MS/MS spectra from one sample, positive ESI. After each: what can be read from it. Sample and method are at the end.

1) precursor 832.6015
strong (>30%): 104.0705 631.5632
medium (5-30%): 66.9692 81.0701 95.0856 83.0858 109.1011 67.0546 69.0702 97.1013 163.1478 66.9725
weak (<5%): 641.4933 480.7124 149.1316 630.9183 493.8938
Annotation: Fragments with one fitting formula: 163.1478 C12H19+, 109.1011 C8H13+, 104.0705 C4H10NO2+, 97.1013 C7H13+, 95.0856 C7H11+, 83.0858 C6H11+, 81.0701 C6H9+, 69.0702 C5H9+, 67.0546 C5H7+. Formula: undetermined. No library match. Observed at 20.8 min.

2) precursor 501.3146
strong (>30%): 237.2205 [C16H29O+] 145.0601 [C5H9N2O3+] 294.2418 [C18H32NO2+] 381.2731 [C21H37N2O4+] 266.2472 [C17H32NO+]
medium (5-30%): 106.0497 [C3H8NO3+] 219.2097 [C16H27+] 81.0703 [C6H9+] 67.9364 121.1018 [C9H13+] 211.7970 67.9396
weak (<5%): 247.2675 97.1012 [C7H13+] 163.1462 86.0683 153.0038 150.8322
Annotation: C25H45N2O8+; most likely C25H44N2O8 as [M+H]+. No structure assigned. (p = 0.76). Observed at 20.8 min.

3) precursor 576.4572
strong (>30%): 576.4571 [C33H63NNaO5+ precursor]
medium (5-30%): 89.0598 334.2343 [C18H33NNaO3+] 57.0704 [C4H9+] 133.0856 277.2144 [C16H30NaO2+]
weak (<5%): 69.0702 [C5H9+] 233.1892 [C16H25O+] 95.0855 [C7H11+] 97.1011 [C7H13+] 83.0857 [C6H11+] 81.0699 [C6H9+] 165.0904 [C10H13O2+] 177.1117 121.1009 [C9H13+] 109.1007 [C8H13+] 121.0641 [C8H9O+] 93.0698 [C7H9+] 67.0547 [C5H7+] 140.9165 87.0442 [C4H7O2+] 209.1178 [C12H17O3+] 55.0546 [C4H7+] 319.3180 516.2416 471.0837 147.0803 [C10H11O+] 447.6952 489.5102 72.0093 67.9317
Annotation: [M+Na]+ of C33H63NO5; a weak lead is CC(C)CCCCCCCCCCCC(=O)OC(CCCCCCCCCCC(C)C)CC(=O)NCC(=O)O or something close to it. Class: Carboxylic acids and derivatives. This ion alone may not settle the call. (p = 0.52). Observed at 20.9 min.

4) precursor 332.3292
strong (>30%): 332.3297 [C23H42N+ precursor]
medium (5-30%): 98.9842 91.0542 [C7H7+] 240.2675 [C16H34N+ loss of C7H8]
weak (<5%): 58.0656 [C3H8N+] 176.9888
Annotation: Benzyl-dimethyl-tetradecylammonium, CCCCCCCCCCCCCC[N+](C)(C)Cc1ccccc1 or a close isomer (C23H42N, [M]+). Class: Benzene and substituted derivatives. (p = 0.97). Observed at 21.0 min.
Possible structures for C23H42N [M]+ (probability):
Benzyl-dimethyl-tetradecylammonium, CCCCCCCCCCCCCC[N+](C)(C)Cc1ccccc1 0.97
something else 0.03

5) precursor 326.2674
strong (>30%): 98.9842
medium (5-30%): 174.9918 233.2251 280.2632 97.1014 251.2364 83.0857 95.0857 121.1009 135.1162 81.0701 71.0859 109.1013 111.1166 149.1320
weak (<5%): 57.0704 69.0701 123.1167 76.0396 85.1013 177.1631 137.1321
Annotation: The ion is C19H36NO3+. Much of the strong signal is not assigned to this ion. Observed at 21.1 min.

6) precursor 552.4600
strong (>30%): 76.0396 [C2H6NO2+] 298.2365 [C17H32NO3+] 95.0857 [C7H11+]
medium (5-30%): 109.1009 [C8H13+] 81.0702 [C6H9+] 83.0857 [C6H11+] 57.0704 [C4H9+] 67.0546 [C5H7+] 71.0858 [C5H11+] 123.1166 [C9H15+] 97.1010 [C7H13+] 135.1163 [C10H15+] 121.1007 [C9H13+] 69.0702 [C5H9+] 205.1936 149.1316 [C11H17+] 111.1167 [C8H15+] 223.2044 [C15H27O+] 235.2051 [C16H27O+]
weak (<5%): 151.1479 [C11H19+] 85.1013 [C6H13+] 137.1317 [C10H17+] 310.2385 93.0700
Annotation: C33H62NO5+; most likely C33H61NO5 as [M+H]+. No structure assigned. Class: Carboxylic acids and derivatives. (p = 0.99). Observed at 21.1 min.
Possible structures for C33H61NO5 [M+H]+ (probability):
2-[8-[(Z)-hexadec-9-enoyl]oxypentadecanoylamino]acetic acid, CCCCCCC=CCCCCCCCC(=O)OC(CCCCCCC)CCCCCCC(=O)NCC(=O)O 0.06
2-[8-[(Z)-pentadec-9-enoyl]oxyhexadecanoylamino]acetic acid, CCCCCC=CCCCCCCCC(=O)OC(CCCCCCCC)CCCCCCC(=O)NCC(=O)O 0.04
something else 0.90

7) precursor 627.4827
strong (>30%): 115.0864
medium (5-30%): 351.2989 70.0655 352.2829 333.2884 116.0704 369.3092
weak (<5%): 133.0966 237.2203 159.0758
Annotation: C35H65N2O7+; most likely C35H64N2O7 as [M+H]+. No structure assigned. The selected precursor is its M+2 isotope peak. (p = 0.78). Observed at 21.1 min.

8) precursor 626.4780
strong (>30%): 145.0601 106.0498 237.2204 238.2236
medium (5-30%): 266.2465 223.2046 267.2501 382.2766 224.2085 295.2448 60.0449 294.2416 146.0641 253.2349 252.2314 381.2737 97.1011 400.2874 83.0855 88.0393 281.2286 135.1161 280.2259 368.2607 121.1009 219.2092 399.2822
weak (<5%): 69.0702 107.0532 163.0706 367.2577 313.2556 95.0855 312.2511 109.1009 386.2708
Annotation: C35H65N2O7+; most likely C35H64N2O7 as [M+H]+. No structure assigned. Class: Carboxylic acids and derivatives. The selected precursor is its M+1 isotope peak. (p = 0.92). Observed at 21.2 min.

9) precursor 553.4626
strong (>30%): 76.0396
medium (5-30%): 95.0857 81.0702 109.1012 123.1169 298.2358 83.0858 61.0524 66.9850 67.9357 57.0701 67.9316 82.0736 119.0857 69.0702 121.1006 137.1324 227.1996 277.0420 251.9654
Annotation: [M+H]+ of C33H61NO5; a weak lead is 2-[7-[(Z)-nonadec-9-enoyl]oxydodecanoylamino]acetic acid, CCCCCCCCCC=CCCCCCCCC(=O)OC(CCCCC)CCCCCC(=O)NCC(=O)O or something close to it. Class: Carboxylic acids and derivatives. The selected precursor is its M+1 isotope peak. (p = 0.51). Observed at 21.3 min.

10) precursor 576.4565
strong (>30%): 576.4564 [C33H63NNaO5+ precursor]
medium (5-30%): 334.2330 89.0598 277.2153 [C18H29O2+] 133.0850 57.0704 [C4H9+] 95.0855 [C7H11+]
weak (<5%): 81.0700 [C6H9+] 69.0701 [C5H9+] 83.0858 [C6H11+] 97.1012 [C7H13+] 180.1377 [C11H18NO+] 352.1500 121.1008 [C9H13+] 233.1898 [C16H25O+] 109.1012 [C8H13+] 165.0901 [C10H13O2+] 135.1163 [C10H15+] 67.0543 [C5H7+] 93.0699 [C7H9+] 55.0547 [C4H7+] 67.9326 177.1119 175.1302 87.0444 [C4H7O2+] 71.0857 [C5H11+] 67.9371
Annotation: The ion is C33H63NNaO5+. Class: Carboxylic acids and derivatives. This ion alone may not settle the call. (p = 0.96). Observed at 21.3 min.

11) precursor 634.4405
strong (>30%): 493.4324 184.0723 [C5H15NO4P+] 109.1010 [C8H13+] 81.0701 [C6H9+] 95.0857 [C7H11+] 57.0706 [C4H9+] 97.1012 [C7H13+]
medium (5-30%): 83.0857 [C6H11+] 231.1589 [C12H23O4+] 110.0710 156.0761 123.1170 [C9H15+] 71.0858 [C5H11+] 69.0700 [C5H9+] 121.1008 [C9H13+] 97.0648 [C6H9O+] 392.2891 67.0946 67.0983 67.0546 [C5H7+] 111.1169 [C8H15+] 85.1014 [C6H13+] 366.2637 [C21H36NO4+] 135.1164 [C10H15+] 453.0811 211.1333 [C12H19O3+] 149.1320 [C11H17+] 277.2161 [C18H29O2+] 348.2558 155.0094 [C3H8O5P+] 364.2953
weak (<5%): 428.7055 149.9327 134.8637 205.1950 [C15H25+]
Annotation: The ion is C33H65NO8P+. Class: Glycerophospholipids. (p = 0.99). Observed at 21.3 min.

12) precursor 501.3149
strong (>30%): 145.0601 [C5H9N2O3+] 237.2203 [C16H29O+] 381.2716 294.2414 [C18H32NO2+] 266.2460
medium (5-30%): 106.0497 [C3H8NO3+] 219.2110 [C16H27+] 85.0287 [C4H5O2+] 286.1610
weak (<5%): 163.0709 [C5H11N2O4+] 116.1487 224.1758 141.0849 69.9525
Annotation: C25H45N2O8+; most likely C25H44N2O8 as [M+H]+. No structure assigned. (p = 0.76). Observed at 21.4 min.

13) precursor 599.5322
strong (>30%): 115.0864 [C5H11N2O+] 76.0396 [C2H6NO2+] 70.0655 [C4H8N+]
medium (5-30%): 312.2537 [C18H34NO3+] 116.0897 237.2204 [C16H29O+] 330.2611 425.3615 [C26H49O4+] 407.3532
weak (<5%): 405.3455 83.0855 [C6H11+] 219.2090 408.3350 388.3372 121.1008 81.0700 159.0762 292.2694 123.1159 95.0856 63.9448 74.9623
Annotation: [M+NH4]+ of C35H67NO5; a weak lead is CCCCCCCCCCCCCCC(CC(=O)NCC(=O)O)OC(=O)CCCCCCCCCCCCC(C)C or something close to it. Class: Carboxylic acids and derivatives. (p = 0.52). Observed at 21.6 min.
Possible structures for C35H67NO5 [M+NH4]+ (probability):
2-(8-heptadecanoyloxyhexadecanoylamino)acetic acid, CCCCCCCCCCCCCCCCC(=O)OC(CCCCCCCC)CCCCCCC(=O)NCC(=O)O 0.14
CCCCCCCCCCCCCCCCC(=O)OC(CCCCCCCCCCCCC)CC(=O)NCC(=O)O (in silico) 0.06
CCCCCCCCCCCCCCC(CC(=O)NCC(=O)O)OC(=O)CCCCCCCCCCCCC(C)C 0.04
something else 0.76

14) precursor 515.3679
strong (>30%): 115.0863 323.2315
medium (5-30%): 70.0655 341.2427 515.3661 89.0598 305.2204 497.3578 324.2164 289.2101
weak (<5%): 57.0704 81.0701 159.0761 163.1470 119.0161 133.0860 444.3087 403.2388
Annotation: Fragments with one fitting formula: 115.0863 C5H11N2O+, 89.0598 C4H9O2+, 70.0655 C4H8N+. Often a marker: 70.0655 (proline immonium); isomers are possible. Formula candidates: C28H47N6O3+ (score 0.33, explains 91%); C27H51N2O7+ (score 0.16, explains 87%). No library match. Observed at 21.6 min.

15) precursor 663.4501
strong (>30%): 551.3264 [C34H48O4P+] 607.3884 [C38H56O4P+ loss of C4H8]
medium (5-30%): 495.2640 [C30H40O4P+] 522.4587 663.4498 [C42H64O4P+ precursor]
weak (<5%): 95.0856 [C7H11+] 57.0704 81.0701 439.2039 97.1012
Annotation: Likely Tris(2,4-di-tert-butylphenyl)phosphate, CC(C)(C)c1ccc(OP(=O)(Oc2ccc(C(C)(C)C)cc2C(C)(C)C)Oc2ccc(C(C)(C)C)cc2C(C)(C)C)c(C(C)(C)C)c1 (C42H63O4P, [M+H]+). Class: Organic phosphoric acids and derivatives. (p = 0.81). Observed at 21.6 min.
Possible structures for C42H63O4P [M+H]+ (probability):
Tris(2,4-di-tert-butylphenyl)phosphate, CC(C)(C)c1ccc(OP(=O)(Oc2ccc(C(C)(C)C)cc2C(C)(C)C)Oc2ccc(C(C)(C)C)cc2C(C)(C)C)c(C(C)(C)C)c1 0.81
something else 0.19

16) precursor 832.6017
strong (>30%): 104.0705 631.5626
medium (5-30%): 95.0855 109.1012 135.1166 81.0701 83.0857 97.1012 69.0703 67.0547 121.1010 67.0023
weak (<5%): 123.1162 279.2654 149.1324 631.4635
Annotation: Fragments with one fitting formula: 135.1166 C10H15+, 121.1010 C9H13+, 109.1012 C8H13+, 104.0705 C4H10NO2+, 97.1012 C7H13+, 95.0855 C7H11+, 83.0857 C6H11+, 81.0701 C6H9+, 69.0703 C5H9+, 67.0547 C5H7+. Formula: undetermined. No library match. Observed at 21.7 min.

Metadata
Organism or sample type: Lentibacter algarum
Instrument: Q Exactive Plus
Preparation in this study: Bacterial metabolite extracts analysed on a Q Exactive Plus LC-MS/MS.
Setting: Wadden Sea isolate
Material: bacterial metabolite extract
Title: microbeMASST submission MPI Bremen
